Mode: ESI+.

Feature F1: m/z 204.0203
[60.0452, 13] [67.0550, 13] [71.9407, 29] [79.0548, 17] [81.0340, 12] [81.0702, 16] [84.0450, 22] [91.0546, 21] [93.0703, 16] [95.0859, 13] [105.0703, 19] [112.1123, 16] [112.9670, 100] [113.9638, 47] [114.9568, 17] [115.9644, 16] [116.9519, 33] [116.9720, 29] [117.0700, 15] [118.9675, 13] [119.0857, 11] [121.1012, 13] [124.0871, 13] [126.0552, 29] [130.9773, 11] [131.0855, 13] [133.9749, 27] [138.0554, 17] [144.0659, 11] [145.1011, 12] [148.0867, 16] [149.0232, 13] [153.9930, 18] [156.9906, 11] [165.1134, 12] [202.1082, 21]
Not annotated. It comes off at 5.7 min.

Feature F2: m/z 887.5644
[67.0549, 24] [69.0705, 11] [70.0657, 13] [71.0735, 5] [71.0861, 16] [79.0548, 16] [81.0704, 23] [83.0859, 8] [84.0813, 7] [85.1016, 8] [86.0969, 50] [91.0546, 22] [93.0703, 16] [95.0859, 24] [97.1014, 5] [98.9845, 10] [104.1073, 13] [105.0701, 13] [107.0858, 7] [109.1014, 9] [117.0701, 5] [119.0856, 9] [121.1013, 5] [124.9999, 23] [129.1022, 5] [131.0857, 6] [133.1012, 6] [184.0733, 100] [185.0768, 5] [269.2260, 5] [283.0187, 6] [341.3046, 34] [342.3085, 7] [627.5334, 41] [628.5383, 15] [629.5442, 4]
By mass alone: 133.1012 C10H13+, 131.0857 C10H11+, 119.0856 C9H11+, 109.1014 C8H13+, 107.0858 C8H11+, 105.0701 C8H9+, 104.1073 C5H14NO+, 95.0859 C7H11+, 93.0703 C7H9+, 91.0546 C7H7+, 86.0969 C5H12N+, 85.1016 C6H13+, 84.0813 C5H10N+, 83.0859 C6H11+, 81.0704 C6H9+, 79.0548 C6H7+, 71.0861 C5H11+, 70.0657 C4H8N+, 69.0705 C5H9+, 67.0549 C5H7+. It comes off at 5.7 min.

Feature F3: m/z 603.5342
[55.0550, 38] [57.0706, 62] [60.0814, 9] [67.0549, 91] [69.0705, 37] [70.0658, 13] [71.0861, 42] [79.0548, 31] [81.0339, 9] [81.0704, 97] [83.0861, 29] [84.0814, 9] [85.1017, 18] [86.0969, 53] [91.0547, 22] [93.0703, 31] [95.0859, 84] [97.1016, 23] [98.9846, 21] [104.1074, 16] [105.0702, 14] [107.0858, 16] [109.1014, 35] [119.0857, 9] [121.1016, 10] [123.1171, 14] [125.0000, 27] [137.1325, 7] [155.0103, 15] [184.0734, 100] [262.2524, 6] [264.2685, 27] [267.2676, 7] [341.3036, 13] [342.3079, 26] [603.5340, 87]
By mass alone: 137.1325 C10H17+, 123.1171 C9H15+, 121.1016 C9H13+, 119.0857 C9H11+, 109.1014 C8H13+, 107.0858 C8H11+, 105.0702 C8H9+, 104.1074 C5H14NO+, 97.1016 C7H13+, 95.0859 C7H11+, 93.0703 C7H9+, 91.0547 C7H7+, 86.0969 C5H12N+, 85.1017 C6H13+, 84.0814 C5H10N+, 83.0861 C6H11+, 81.0704 C6H9+, 81.0339 C5H5O+, 79.0548 C6H7+, 71.0861 C5H11+, 70.0658 C4H8N+, 69.0705 C5H9+, 67.0549 C5H7+, 60.0814 C3H10N+, 57.0706 C4H9+, 55.0550 C4H7+. It comes off at 5.7 min.

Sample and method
Organism or sample type: Mus musculus
Instrument: Q Exactive
Preparation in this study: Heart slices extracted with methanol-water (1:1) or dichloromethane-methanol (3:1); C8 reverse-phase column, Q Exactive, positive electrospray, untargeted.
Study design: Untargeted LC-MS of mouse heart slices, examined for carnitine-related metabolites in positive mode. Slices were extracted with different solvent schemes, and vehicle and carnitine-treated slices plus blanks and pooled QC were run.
Extract: methanol-water (1:1)
Latitude and longitude as deposited: 35.19 N, 97.44 W
Material: heart slices
Method: C8 column, positive mode, Q Exactive
Title: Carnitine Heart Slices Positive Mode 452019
